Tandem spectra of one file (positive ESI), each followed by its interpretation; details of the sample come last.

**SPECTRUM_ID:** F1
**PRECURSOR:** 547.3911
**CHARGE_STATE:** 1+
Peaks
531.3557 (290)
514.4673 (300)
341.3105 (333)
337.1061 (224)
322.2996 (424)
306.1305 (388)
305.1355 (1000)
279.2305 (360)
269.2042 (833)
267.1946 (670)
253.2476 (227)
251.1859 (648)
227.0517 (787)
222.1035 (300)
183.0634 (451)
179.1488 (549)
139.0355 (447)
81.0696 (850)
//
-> Ion formula probably C33H55O6+. A better scan would help confirm this. RT = 3.5 min

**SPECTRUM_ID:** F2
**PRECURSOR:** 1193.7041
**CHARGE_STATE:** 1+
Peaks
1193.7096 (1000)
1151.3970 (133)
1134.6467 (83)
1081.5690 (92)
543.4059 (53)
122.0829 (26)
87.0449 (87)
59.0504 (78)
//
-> By mass alone: 87.0449 C4H7O2+, 59.0504 C3H7O+. No confident formula. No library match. RT = 3.2 min

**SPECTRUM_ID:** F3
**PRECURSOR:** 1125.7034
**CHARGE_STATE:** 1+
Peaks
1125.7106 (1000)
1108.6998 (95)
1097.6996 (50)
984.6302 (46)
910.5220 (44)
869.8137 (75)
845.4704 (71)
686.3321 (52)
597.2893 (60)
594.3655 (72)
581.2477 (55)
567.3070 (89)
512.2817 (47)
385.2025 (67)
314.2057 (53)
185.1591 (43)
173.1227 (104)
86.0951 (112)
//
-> By mass alone: 86.0951 C5H12N+. Possible markers: 86.0951 (leucine or isoleucine immonium). No confident formula. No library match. RT = 2.2 min

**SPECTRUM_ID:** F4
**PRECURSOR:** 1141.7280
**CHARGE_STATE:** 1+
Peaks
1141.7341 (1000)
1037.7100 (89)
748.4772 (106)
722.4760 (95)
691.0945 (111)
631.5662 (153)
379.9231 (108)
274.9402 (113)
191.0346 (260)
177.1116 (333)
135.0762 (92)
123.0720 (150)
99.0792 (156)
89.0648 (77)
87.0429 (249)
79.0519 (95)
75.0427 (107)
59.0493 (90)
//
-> By mass alone: 87.0429 C4H7O2+, 75.0427 C3H7O2+, 59.0493 C3H7O+. No confident formula. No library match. RT = 3.0 min

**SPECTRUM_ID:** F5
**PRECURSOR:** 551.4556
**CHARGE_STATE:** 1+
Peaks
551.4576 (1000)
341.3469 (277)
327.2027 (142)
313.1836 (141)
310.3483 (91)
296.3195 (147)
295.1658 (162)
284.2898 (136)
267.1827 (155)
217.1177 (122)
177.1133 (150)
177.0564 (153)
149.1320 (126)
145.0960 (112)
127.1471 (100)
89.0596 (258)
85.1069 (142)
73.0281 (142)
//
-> By mass alone: 127.1471 C9H19+, 89.0596 C4H9O2+, 73.0281 C3H5O2+. Possible markers: 89.0596 (polyethylene glycol unit). No confident formula. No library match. RT = 3.7 min

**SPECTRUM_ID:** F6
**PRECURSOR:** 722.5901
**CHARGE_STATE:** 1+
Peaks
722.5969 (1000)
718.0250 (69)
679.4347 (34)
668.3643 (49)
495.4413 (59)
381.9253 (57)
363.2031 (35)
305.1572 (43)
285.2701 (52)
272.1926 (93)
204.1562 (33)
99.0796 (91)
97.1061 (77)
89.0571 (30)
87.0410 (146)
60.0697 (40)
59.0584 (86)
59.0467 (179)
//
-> Ion formula probably C51H77O2+. What was isolated is the M+1 isotope of that ion. RT = 3.5 min

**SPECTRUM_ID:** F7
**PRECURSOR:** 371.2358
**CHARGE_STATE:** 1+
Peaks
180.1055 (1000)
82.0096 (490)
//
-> Ion formula probably C18H36NaO6+. This ion alone may not settle the call. RT = 2.0 min

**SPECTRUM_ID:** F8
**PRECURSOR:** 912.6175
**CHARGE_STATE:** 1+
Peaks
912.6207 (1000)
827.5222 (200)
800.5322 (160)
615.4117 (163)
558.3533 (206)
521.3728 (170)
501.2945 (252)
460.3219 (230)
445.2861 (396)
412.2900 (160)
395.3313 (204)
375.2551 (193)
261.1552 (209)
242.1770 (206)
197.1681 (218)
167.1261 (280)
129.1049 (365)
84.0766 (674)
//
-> No confident formula. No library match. RT = 2.0 min

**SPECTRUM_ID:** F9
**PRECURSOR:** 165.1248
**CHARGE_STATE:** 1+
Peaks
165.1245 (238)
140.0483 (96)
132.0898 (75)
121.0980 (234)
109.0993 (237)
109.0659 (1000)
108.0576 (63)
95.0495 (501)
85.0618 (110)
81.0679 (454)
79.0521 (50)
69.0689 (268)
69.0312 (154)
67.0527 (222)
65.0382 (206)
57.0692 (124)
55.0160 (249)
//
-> By mass alone: 69.0689 C5H9+, 57.0692 C4H9+. No confident formula. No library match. RT = 2.3 min

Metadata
Species: Antarctic bacteria
MS platform: Agilent QTOF
Sample: treatment: sodium nitroprusside (SNP); medium: YES
Title: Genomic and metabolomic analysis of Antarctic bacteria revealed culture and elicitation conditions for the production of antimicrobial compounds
Keywords: Metabolome, Antarctic, Bacteria
Repository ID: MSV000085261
